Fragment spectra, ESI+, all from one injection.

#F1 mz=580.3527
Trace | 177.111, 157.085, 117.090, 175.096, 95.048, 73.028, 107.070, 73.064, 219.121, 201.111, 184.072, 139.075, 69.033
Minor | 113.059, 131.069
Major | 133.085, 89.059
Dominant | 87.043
Ion formula probably C24H54NO14+. Confidence 0.66. RT 3.8 min.
Candidates for C24H50O14 [M+NH4]+, with the chance of each: OCCOCCOCCOCCOCCOCCOCCOCCOCCOCCOCCOCCOO 0.20; OCCOCCOCCOCCOCCOCCOOCCOCCOCCOCCOCCOCCO 0.04; none of these 0.76

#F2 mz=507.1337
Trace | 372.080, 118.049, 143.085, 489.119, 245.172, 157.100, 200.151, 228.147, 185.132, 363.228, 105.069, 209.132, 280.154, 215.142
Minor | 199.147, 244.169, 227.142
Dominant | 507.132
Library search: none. No confident formula. By mass alone: 157.100 C12H13+, 143.085 C11H11+, 118.049 C4H8NO3+. RT 4.0 min.

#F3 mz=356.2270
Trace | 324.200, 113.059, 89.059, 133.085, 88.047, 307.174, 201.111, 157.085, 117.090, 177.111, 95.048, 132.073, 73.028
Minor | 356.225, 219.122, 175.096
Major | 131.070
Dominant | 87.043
Ion C15H34NO8+, likely [M+NH4]+ of C15H30O8; structure open. Confidence 0.81. RT 3.9 min.

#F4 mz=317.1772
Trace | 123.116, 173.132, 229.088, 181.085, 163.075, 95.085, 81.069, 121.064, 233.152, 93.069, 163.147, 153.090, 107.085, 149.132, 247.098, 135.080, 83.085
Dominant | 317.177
Ion formula probably C16H29O4S+. Another ion of the same compound would help confirm this. Confidence 0.64. RT 3.8 min.

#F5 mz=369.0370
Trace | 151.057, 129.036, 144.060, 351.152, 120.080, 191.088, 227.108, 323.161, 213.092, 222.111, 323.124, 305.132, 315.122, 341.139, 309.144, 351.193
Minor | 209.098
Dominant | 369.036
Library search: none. No confident formula. By mass alone: 120.080 C8H10N+. RT 3.8 min.

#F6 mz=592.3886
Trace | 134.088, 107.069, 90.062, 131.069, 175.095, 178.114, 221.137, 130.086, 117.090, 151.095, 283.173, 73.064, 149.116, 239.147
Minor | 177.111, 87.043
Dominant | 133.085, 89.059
Ion C26H58NO13+, likely [M+NH4]+ of C26H54O13; structure open. Likely class: Organooxygen compounds. Confidence 0.77. RT 4.0 min.
Candidates for C26H54O13 [M+NH4]+, with the chance of each: CCOCCOCCOCCOCCOCCOCCOCCOCCOCCOCCOCCOCCO 0.43; OCCOCCOCCOCCOCCOCCCCOCCOCCOCCOCCOCCOCCO 0.05; none of these 0.52

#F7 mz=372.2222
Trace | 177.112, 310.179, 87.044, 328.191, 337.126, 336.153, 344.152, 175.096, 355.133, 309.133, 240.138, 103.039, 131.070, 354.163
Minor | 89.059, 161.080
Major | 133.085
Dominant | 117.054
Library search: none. Formula candidates: C15H34NO9+ 0.69. By mass alone: 161.080 C7H13O4+, 133.085 C6H13O3+, 117.054 C5H9O3+, 89.059 C4H9O2+, 87.044 C4H7O2+. RT 3.7 min.

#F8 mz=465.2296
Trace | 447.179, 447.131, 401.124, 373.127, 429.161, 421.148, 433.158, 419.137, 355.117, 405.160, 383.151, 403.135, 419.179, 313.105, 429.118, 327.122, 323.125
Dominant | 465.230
Ion formula probably C19H38NaO11+. Another ion of the same compound would help confirm this. RT 3.4 min.

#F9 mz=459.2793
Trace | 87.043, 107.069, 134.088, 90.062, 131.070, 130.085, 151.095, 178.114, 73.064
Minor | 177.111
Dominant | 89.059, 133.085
Likely decaethylene glycol, OCCOCCOCCOCCOCCOCCOCCOCCOCCOCCO (C20H42O11, [M+H]+). Confidence 0.72. RT 3.7 min.
Candidates for C20H42O11 [M+H]+, with the chance of each: decaethylene glycol, OCCOCCOCCOCCOCCOCCOCCOCCOCCOCCO 0.72; none of these 0.28

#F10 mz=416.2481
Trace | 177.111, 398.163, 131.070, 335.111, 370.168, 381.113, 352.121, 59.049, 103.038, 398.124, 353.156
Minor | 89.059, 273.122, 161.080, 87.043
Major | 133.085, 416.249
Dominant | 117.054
Tentatively COC(=O)COCCOCCOCCOCCOCCOCCOCCO (C17H34O10, [M+NH4]+). Confidence 0.68. RT 3.9 min.
Candidates for C17H34O10 [M+NH4]+, with the chance of each: COC(=O)COCCOCCOCCOCCOCCOCCOCCO 0.68; O=C(O)CCOCCOCCOCCOCCOCCOCCOCCO 0.04; none of these 0.28

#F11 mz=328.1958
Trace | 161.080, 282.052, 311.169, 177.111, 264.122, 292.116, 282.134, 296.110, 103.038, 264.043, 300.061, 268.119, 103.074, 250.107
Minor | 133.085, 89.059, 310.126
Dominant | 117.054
Likely COC(=O)COCCOCCOCCOCCOCCO (C13H26O8, [M+NH4]+). Likely class: Carboxylic acids and derivatives. Confidence 0.70. RT 3.4 min.
Candidates for C13H26O8 [M+NH4]+, with the chance of each: COC(=O)COCCOCCOCCOCCOCCO 0.70; none of these 0.30

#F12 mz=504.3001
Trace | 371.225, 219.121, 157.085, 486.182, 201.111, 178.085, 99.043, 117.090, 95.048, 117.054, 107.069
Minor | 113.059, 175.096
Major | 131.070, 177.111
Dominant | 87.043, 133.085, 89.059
Ion C21H46NO12+, likely [M+NH4]+ of C21H42O12; structure open. Confidence 0.89. RT 3.6 min.
Candidates for C21H42O12 [M+NH4]+, with the chance of each: O=C(O)CCOCCOCCOCCOCCOCCOCCOCCOCCOCCO 0.13; COC(=O)COCCOCCOCCOCCOCCOCCOCCOCCOCCO 0.12; none of these 0.75

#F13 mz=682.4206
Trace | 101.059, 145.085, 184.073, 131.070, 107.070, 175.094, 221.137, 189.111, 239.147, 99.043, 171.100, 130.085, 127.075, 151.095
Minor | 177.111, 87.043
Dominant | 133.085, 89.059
Ion C29H64NO16+, likely [M+NH4]+ of C29H60O16; structure open. Confidence 0.79. RT 4.1 min.
Candidates for C29H60O16 [M+NH4]+, with the chance of each: OCCOCCOCCOCCOCCOCCOCCOCC(O)COCCOCCOCCOCCOCCOCCO (in silico) 0.09; COC(O)COCCOCCOCCOCCOCCOCCOCCOCCOCCOCCOCCOCCOCCO 0.05; OCCOCCOCCOCCOCCOCCOCC(O)CC(O)COCCOCCOCCOCCOCCOCCO (in silico) 0.03; none of these 0.83

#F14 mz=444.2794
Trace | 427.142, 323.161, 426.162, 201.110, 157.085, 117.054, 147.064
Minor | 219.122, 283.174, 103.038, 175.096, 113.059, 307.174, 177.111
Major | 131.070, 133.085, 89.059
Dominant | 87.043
Ion C19H42NO10+, likely [M+NH4]+ of C19H38O10; structure open. Confidence 0.90. RT 3.3 min.

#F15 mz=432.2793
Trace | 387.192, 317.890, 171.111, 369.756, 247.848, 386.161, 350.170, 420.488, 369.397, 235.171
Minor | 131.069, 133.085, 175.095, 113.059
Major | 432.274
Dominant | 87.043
Tentatively Nonaethylene glycol, OCCOCCOCCOCCOCCOCCOCCOCCOCCO (C18H38O10, [M+NH4]+). Likely class: Organooxygen compounds. Confidence 0.60. RT 4.1 min.
Candidates for C18H38O10 [M+NH4]+, with the chance of each: Nonaethylene glycol, OCCOCCOCCOCCOCCOCCOCCOCCOCCO 0.60; none of these 0.40

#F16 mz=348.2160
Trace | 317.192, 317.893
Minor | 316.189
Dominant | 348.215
Ion formula probably C20H30NO4+. Confidence 0.74. RT 4.2 min.

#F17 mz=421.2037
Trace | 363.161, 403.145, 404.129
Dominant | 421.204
Ion C17H34NaO10+, likely [M+Na]+ of C17H34O10; structure open. Another ion of the same compound would help confirm this. Confidence 0.82. RT 3.3 min.

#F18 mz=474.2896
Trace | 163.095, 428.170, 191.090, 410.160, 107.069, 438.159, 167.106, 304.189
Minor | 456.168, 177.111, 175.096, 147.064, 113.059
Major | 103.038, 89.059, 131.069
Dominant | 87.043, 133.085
Ion C20H44NO11+, likely [M+NH4]+ of C20H40O11; structure open. Confidence 0.89. RT 3.5 min.
Candidates for C20H40O11 [M+NH4]+, with the chance of each: CCOC(=O)COCCOCCOCCOCCOCCOCCOCCOCCO (in silico) 0.11; COC(=O)CCOCCOCCOCCOCCOCCOCCOCCOCCO 0.04; none of these 0.85

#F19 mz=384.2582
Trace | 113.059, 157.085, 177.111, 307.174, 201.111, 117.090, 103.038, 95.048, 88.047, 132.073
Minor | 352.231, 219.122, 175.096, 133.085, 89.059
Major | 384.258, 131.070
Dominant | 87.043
Ion formula probably C17H38NO8+. Another ion of the same compound would help confirm this. Confidence 0.69. RT 4.0 min.

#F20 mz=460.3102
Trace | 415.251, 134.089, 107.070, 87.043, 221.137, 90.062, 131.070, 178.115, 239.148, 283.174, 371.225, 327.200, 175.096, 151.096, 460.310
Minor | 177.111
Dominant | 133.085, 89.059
Tentatively PEG-10EO, CCOCCOCCOCCOCCOCCOCCOCCOCCOCCO (C20H42O10, [M+NH4]+). Likely class: Organooxygen compounds. Confidence 0.55. RT 3.5 min.
Candidates for C20H42O10 [M+NH4]+, with the chance of each: PEG-10EO, CCOCCOCCOCCOCCOCCOCCOCCOCCOCCO 0.55; none of these 0.45

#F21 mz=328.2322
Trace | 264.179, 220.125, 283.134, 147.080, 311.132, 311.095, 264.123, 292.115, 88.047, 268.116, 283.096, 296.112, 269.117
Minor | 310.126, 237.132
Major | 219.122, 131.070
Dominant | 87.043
Tentatively CCOCCOCCOCCOCCOCCOCCO (C14H30O7, [M+NH4]+). A better scan would help confirm this. Confidence 0.57. RT 3.3 min.
Candidates for C14H30O7 [M+NH4]+, with the chance of each: CCOCCOCCOCCOCCOCCOCCO 0.57; none of these 0.43

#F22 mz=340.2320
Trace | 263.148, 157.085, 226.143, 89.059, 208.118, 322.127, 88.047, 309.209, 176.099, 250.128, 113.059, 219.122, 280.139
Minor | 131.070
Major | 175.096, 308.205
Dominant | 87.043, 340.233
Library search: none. Formula candidates: C15H34NO7+ 0.30. Precursor loses CH4O to 308.205. By mass alone: 131.070 C6H11O3+, 87.043 C4H7O2+. RT 3.6 min.

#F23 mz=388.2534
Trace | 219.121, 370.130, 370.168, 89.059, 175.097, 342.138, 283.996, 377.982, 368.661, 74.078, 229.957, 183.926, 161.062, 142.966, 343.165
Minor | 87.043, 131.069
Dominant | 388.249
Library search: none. No confident formula. By mass alone: 131.069 C6H11O3+, 89.059 C4H9O2+, 87.043 C4H7O2+. RT 3.9 min.

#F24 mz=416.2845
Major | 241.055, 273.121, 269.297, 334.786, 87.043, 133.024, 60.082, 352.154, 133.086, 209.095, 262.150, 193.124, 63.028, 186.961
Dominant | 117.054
Ion formula probably C18H42NO9+. A better scan would help confirm this. RT 3.9 min.

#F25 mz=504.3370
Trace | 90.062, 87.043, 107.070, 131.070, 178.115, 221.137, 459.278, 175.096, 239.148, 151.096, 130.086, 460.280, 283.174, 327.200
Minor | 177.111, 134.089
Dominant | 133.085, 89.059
Tentatively CCOCCOCCOCCOCCOCCOCCOCCOCCOCCOCCO (C22H46O11, [M+NH4]+). Confidence 0.63. RT 3.7 min.
Candidates for C22H46O11 [M+NH4]+, with the chance of each: CCOCCOCCOCCOCCOCCOCCOCCOCCOCCOCCO 0.63; OCCOCCOCCOCCOCCCCOCCOCCOCCOCCOCCO 0.03; none of these 0.34

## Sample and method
Source given for the study: environmental samples
Acquired on: LTQ Orbitrap Elite
Sample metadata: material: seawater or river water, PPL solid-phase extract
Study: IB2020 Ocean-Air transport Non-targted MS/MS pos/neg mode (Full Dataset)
